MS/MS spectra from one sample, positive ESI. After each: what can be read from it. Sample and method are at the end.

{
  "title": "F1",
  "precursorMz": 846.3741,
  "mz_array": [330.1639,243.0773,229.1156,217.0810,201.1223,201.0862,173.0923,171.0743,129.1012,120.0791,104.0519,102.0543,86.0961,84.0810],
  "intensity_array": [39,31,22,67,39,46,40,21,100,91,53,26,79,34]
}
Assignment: Fragments with one fitting formula: 129.1012 C6H13N2O+, 102.0543 C4H8NO2+, 86.0961 C5H12N+. Observed at 269 s.

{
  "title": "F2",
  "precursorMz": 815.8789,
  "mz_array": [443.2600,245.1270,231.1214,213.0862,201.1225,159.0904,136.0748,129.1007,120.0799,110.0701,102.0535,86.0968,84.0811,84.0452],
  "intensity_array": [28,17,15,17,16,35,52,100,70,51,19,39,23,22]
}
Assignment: Fragments with one fitting formula: 159.0904 C10H11N2+, 136.0748 C8H10NO+, 120.0799 C8H10N+, 110.0701 C5H8N3+. Observed at 282 s.

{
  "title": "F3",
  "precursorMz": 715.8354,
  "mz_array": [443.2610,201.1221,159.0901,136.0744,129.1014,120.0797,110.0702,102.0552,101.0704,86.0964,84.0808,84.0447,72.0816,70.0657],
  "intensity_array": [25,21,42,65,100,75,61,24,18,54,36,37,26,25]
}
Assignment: Fragments with one fitting formula: 159.0901 C10H11N2+, 136.0744 C8H10NO+, 129.1014 C6H13N2O+, 120.0797 C8H10N+, 110.0702 C5H8N3+, 101.0704 C4H9N2O+. Observed at 283 s.

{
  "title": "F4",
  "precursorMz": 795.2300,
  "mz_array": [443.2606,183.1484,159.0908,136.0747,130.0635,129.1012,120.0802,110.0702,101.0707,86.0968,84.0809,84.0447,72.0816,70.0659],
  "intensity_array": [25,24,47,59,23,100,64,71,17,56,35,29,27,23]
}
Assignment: Fragments with one fitting formula: 159.0908 C10H11N2+, 136.0747 C8H10NO+, 129.1012 C6H13N2O+, 120.0802 C8H10N+, 110.0702 C5H8N3+, 101.0707 C4H9N2O+. Observed at 283 s.

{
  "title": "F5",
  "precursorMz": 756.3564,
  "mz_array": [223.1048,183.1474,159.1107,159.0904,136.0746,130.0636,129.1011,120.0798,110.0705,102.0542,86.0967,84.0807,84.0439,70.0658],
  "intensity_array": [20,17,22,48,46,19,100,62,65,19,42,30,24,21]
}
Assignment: Fragments with one fitting formula: 159.0904 C10H11N2+, 136.0746 C8H10NO+, 129.1011 C6H13N2O+, 120.0798 C8H10N+, 110.0705 C5H8N3+, 102.0542 C4H8NO2+, 84.0807 C5H10N+, 84.0439 C4H6NO+. Observed at 285 s.

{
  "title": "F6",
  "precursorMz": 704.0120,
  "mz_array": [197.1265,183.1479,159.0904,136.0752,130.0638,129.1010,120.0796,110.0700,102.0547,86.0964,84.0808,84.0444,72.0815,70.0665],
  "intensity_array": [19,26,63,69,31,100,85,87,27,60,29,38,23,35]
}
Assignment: Fragments with one fitting formula: 159.0904 C10H11N2+, 136.0752 C8H10NO+, 130.0638 C9H8N+, 129.1010 C6H13N2O+, 120.0796 C8H10N+, 110.0700 C5H8N3+, 102.0547 C4H8NO2+. Observed at 286 s.

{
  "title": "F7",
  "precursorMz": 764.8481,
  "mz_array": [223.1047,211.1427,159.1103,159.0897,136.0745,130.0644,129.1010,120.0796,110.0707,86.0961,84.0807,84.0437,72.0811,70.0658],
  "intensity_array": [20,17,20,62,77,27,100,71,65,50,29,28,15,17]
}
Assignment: Fragments with one fitting formula: 136.0745 C8H10NO+, 130.0644 C9H8N+, 129.1010 C6H13N2O+, 120.0796 C8H10N+, 110.0707 C5H8N3+, 86.0961 C5H12N+, 84.0437 C4H6NO+. Observed at 287 s.

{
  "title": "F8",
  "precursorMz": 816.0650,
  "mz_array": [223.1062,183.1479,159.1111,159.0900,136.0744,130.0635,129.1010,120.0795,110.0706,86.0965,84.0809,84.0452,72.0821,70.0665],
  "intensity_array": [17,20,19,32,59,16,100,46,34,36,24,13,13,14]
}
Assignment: Fragments with one fitting formula: 136.0744 C8H10NO+, 129.1010 C6H13N2O+, 120.0795 C8H10N+, 110.0706 C5H8N3+. Observed at 288 s.

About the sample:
Acquired on: maXis
Run type: blank
Data set: Rat Pelvic Floor Muscles Test Dataset Upload 2
Accession: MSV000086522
